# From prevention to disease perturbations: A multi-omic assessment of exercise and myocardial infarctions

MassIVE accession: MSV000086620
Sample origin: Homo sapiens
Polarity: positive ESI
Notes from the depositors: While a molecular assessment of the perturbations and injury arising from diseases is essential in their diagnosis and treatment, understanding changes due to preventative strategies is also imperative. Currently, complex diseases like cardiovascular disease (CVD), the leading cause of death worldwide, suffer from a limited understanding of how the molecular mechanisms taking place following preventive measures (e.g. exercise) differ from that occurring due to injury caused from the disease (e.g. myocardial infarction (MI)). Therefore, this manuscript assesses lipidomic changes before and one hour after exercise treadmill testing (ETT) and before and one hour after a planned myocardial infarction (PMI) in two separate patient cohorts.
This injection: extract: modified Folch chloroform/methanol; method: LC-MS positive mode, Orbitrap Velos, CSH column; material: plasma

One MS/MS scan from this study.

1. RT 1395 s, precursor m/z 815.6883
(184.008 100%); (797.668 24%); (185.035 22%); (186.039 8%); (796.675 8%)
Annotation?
Tentatively the lipid SM 42:2;O2 (C47H93N2O6P, [M+H]+). The selected precursor is its M+2 isotope peak.
